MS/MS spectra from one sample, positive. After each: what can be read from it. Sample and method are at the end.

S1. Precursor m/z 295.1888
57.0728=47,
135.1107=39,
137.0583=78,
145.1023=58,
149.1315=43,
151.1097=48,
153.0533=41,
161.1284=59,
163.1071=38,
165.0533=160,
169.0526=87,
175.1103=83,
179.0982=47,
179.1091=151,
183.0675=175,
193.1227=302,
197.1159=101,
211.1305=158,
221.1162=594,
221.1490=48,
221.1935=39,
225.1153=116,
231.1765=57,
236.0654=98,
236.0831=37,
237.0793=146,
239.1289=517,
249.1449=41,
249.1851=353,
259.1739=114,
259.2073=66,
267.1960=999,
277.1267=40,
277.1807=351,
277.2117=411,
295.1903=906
Ion formula probably C17H27O4+. A better scan would help confirm this. Confidence 0.80. RT 17.9 min.
Assigned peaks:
- m/z 295.1903 C17H27O4+ (precursor)
- m/z 277.1807 C17H25O3+
- m/z 267.1960 C16H27O3+
- m/z 249.1851 C16H25O2+
- m/z 239.1289 C13H19O4+
- m/z 231.1765 C16H23O+
- m/z 221.1162 C13H17O3+
- m/z 197.1159 C11H17O3+
- m/z 193.1227 C12H17O2+
- m/z 175.1103 C12H15O+
- m/z 165.0533 C9H9O3+
- m/z 153.0533 C8H9O3+
- m/z 149.1315 C11H17+
- m/z 145.1023 C11H13+
- m/z 137.0583 C8H9O2+

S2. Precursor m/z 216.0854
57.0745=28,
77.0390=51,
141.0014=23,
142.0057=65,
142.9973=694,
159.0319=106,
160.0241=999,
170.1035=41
Precursor loses C4H8 to 160.0241. Tentative formulas, best first: C9H14NO5+, score 0.51. The first would be C9H13NO5 as [M+H]+. Assuming C9H14NO5+: peaks explained: 160.0241 C5H6NO5+, 142.9973 C5H3O5+, 77.0390 C6H5+. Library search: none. RT 18.0 min.

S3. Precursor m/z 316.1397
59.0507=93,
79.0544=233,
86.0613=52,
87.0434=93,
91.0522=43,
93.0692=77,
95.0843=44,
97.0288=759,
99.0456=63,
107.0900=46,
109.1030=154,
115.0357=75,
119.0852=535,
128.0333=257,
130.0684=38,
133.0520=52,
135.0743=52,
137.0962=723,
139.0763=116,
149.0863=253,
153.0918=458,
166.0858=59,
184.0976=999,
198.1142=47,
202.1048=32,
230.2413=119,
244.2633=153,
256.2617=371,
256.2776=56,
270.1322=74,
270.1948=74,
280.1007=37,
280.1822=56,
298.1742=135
Precursor loses C5H8O4 to 184.0976. Tentative formulas, best first: C14H22NO7+, score 0.77. The first would be C14H21NO7 as [M+H]+. Assuming C14H22NO7+: fragments: 270.1322 C13H20NO5+, 198.1142 C10H16NO3+, 184.0976 C9H14NO3+, 166.0858 C9H12NO2+, 153.0918 C9H13O2+, 139.0763 C8H11O2+, 137.0962 C9H13O+, 128.0333 C5H6NO3+, 119.0852 C9H11+, 99.0456 C5H7O2+, 97.0288 C5H5O2+, 95.0843 C7H11+, 93.0692 C7H9+, 87.0434 C4H7O2+, 86.0613 C4H8NO+, 79.0544 C6H7+, 59.0507 C3H7O+. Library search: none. RT 18.0 min.

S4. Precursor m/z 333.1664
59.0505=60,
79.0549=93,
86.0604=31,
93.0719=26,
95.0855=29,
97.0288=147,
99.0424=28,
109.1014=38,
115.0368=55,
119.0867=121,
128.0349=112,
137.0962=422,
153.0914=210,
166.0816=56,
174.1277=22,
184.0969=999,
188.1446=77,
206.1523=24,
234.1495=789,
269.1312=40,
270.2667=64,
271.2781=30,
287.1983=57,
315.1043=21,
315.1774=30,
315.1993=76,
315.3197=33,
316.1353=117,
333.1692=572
C14H25N2O7+; most likely C14H21NO7 as [M+NH4]+. No structure assigned. Another ion of the same compound would help confirm this. Confidence 0.71. RT 18.0 min.
Assigned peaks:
- m/z 333.1692 C14H25N2O7+ (precursor)
- m/z 188.1446 C13H18N+
- m/z 184.0969 C9H14NO3+
- m/z 153.0914 C9H13O2+
- m/z 137.0962 C9H13O+
- m/z 128.0349 C5H6NO3+
- m/z 119.0867 C9H11+
- m/z 97.0288 C5H5O2+
- m/z 79.0549 C6H7+
- m/z 59.0505 C3H7O+

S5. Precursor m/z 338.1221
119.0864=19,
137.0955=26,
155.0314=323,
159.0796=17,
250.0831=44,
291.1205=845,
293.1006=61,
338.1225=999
C14H21NNaO7+; most likely C14H21NO7 as [M+Na]+. No structure assigned. RT 18.0 min.

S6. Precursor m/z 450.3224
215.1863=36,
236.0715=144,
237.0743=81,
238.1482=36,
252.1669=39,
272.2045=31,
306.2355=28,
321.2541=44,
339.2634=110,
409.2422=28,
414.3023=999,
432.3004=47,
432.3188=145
Tentatively glycodeoxycholic acid, CC(CCC(=O)NCC(=O)O)C1CCC2C3CCC4CC(O)CCC4(C)C3CC(O)C12C (C26H43NO5, [M+H]+). Confidence 0.58. RT 18.0 min.
Assigned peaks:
- m/z 414.3023 C26H40NO3+
- m/z 237.0743 C12H13O5+
Ranked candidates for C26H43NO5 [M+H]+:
- glycodeoxycholic acid, CC(CCC(=O)NCC(=O)O)C1CCC2C3CCC4CC(O)CCC4(C)C3CC(O)C12C 0.58
- Glycohyodeoxycholic acid, CC(CCC(=O)NCC(=O)O)C1CCC2C3CC(O)C4CC(O)CCC4(C)C3CCC12C 0.04
- Glycoursodeoxycholic acid, CC(CCC(=O)NCC(=O)O)C1CCC2C3C(O)CC4CC(O)CCC4(C)C3CCC12C 0.04
- none of these 0.34

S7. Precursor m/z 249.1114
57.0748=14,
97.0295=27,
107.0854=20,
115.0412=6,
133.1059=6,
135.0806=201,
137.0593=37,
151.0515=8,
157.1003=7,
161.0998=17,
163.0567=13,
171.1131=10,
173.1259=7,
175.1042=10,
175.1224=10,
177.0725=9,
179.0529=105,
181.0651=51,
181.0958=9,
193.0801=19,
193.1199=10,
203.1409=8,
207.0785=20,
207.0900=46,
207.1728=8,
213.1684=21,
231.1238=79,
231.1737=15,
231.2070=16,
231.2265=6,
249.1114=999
Ion formula probably C14H17O4+. A better scan would help confirm this. Confidence 0.72. RT 18.0 min.
Assigned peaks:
- m/z 249.1114 C14H17O4+ (precursor)
- m/z 181.0651 C13H9O+
- m/z 137.0593 C8H9O2+
- m/z 135.0806 C9H11O+
- m/z 107.0854 C8H11+
- m/z 97.0295 C5H5O2+

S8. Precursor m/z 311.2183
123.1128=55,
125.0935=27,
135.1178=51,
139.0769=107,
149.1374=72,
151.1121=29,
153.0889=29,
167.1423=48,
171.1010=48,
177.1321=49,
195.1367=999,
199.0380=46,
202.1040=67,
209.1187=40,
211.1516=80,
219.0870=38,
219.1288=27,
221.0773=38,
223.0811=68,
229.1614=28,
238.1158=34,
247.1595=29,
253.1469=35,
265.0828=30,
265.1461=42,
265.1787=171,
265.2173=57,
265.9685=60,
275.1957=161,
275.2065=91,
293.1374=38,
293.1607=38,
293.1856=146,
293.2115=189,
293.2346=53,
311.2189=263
C18H31O4+; most likely C18H30O4 as [M+H]+. No structure assigned. A better scan would help confirm this. Confidence 0.80. RT 18.0 min.
Assigned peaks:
- m/z 311.2189 C18H31O4+ (precursor)
- m/z 293.2115 C18H29O3+
- m/z 265.2173 C17H29O2+
- m/z 265.1787 C16H25O3+
- m/z 195.1367 C12H19O2+
- m/z 171.1010 C9H15O3+
- m/z 167.1423 C11H19O+
- m/z 139.0769 C8H11O2+
- m/z 135.1178 C10H15+

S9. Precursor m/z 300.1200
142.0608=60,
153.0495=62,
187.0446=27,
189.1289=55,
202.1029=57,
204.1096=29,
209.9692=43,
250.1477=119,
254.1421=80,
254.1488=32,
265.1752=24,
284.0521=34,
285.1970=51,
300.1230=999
Ion formula probably C17H18NO4+. Another ion of the same compound would help confirm this. RT 18.0 min.

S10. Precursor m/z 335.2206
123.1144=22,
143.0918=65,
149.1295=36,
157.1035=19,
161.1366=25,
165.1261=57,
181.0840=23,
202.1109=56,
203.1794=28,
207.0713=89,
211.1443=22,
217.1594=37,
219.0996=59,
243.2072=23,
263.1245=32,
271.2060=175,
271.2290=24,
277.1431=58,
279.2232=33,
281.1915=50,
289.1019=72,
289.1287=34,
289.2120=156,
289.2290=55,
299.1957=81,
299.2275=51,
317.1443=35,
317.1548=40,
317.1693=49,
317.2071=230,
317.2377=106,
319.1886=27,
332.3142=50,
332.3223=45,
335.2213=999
C20H31O4+; most likely C20H30O4 as [M+H]+. No structure assigned. RT 18.1 min.

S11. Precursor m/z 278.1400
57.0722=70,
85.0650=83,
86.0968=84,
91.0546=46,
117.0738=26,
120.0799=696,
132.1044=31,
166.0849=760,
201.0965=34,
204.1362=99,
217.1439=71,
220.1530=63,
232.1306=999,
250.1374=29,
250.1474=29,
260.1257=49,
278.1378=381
C15H20NO4+; most likely C15H19NO4 as [M+H]+. No structure assigned. A better scan would help confirm this. Confidence 0.82. RT 18.1 min.
Assigned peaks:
- m/z 278.1378 C15H20NO4+ (precursor)
- m/z 166.0849 C9H12NO2+
- m/z 120.0799 C8H10N+
- m/z 91.0546 C7H7+
- m/z 86.0968 C5H12N+
- m/z 85.0650 C5H9O+

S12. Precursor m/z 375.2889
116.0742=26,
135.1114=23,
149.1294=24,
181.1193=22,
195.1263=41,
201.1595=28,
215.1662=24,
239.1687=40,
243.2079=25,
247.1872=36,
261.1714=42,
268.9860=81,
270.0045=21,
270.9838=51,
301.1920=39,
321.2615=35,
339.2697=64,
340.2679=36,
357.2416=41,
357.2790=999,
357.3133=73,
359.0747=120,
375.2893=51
C24H39O3+; most likely C24H38O3 as [M+H]+. No structure assigned. Likely class: Steroids and steroid derivatives. Confidence 0.83. RT 18.1 min.
Assigned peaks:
- m/z 375.2893 C24H39O3+ (precursor)
- m/z 357.2790 C24H37O2+
- m/z 339.2697 C24H35O+

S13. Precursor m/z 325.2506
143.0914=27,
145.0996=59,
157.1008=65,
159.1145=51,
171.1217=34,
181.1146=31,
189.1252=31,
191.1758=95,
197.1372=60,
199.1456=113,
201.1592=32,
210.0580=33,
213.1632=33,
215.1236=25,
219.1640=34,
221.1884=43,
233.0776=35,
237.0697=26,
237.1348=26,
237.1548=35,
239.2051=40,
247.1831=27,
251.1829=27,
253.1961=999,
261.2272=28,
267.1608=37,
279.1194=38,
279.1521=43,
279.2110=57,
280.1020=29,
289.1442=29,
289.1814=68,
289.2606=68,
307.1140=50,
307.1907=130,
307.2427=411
Precursor loses H2O to 307.2427. Tentative formulas, best first: C23H33O+, score 0.83; C21H34NaO+, score 0.09. Assuming C23H33O+: fragment formulas: 307.2427 C23H31+, 279.2110 C21H27+, 253.1961 C19H25+, 221.1884 C15H25O+, 157.1008 C12H13+. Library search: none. RT 18.1 min.

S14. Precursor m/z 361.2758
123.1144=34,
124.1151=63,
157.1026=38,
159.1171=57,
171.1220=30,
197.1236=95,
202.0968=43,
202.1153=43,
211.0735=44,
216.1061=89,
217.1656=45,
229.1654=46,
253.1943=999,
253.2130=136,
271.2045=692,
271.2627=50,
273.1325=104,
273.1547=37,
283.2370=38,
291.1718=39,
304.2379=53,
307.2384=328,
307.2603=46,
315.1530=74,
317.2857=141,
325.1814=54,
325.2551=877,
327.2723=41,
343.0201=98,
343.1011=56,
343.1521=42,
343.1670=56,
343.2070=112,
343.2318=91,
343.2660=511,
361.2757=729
C23H37O3+; most likely C23H36O3 as [M+H]+. No structure assigned. Likely class: Steroids and steroid derivatives. Confidence 0.74. RT 18.1 min.
Assigned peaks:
- m/z 361.2757 C23H37O3+ (precursor)
- m/z 343.2660 C23H35O2+
- m/z 325.2551 C23H33O+
- m/z 317.2857 C22H37O+
- m/z 271.2045 C19H27O+
- m/z 159.1171 C12H15+

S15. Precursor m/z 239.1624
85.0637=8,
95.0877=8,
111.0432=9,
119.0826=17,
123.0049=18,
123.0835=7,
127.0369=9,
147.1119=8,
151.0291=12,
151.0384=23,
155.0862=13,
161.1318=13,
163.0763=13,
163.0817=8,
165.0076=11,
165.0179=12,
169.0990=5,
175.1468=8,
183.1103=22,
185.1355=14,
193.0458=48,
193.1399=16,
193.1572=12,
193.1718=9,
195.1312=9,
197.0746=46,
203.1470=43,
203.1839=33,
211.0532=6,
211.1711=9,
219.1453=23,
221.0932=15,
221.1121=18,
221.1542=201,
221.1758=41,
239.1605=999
Tentative formulas, best first: C14H23O3+, score 0.40. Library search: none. RT 18.1 min.

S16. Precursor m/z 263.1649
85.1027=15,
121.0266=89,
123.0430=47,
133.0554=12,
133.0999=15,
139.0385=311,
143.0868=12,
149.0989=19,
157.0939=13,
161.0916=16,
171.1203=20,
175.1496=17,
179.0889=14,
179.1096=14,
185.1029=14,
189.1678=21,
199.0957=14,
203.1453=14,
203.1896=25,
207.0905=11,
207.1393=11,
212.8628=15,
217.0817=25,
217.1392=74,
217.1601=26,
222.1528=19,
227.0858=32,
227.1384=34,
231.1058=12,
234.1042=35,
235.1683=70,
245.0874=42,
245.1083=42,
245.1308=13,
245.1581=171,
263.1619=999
The ion is C16H23O3+. RT 18.1 min.

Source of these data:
Organism or sample type: Aspergillus sydowii
MS platform: TripleTOF 5600
Method: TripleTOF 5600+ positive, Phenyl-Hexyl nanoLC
Strain: EXF-12860
Time: 4 days
Material: culture supernatant
Treatment: 1 M NaCl (optimal)
Title: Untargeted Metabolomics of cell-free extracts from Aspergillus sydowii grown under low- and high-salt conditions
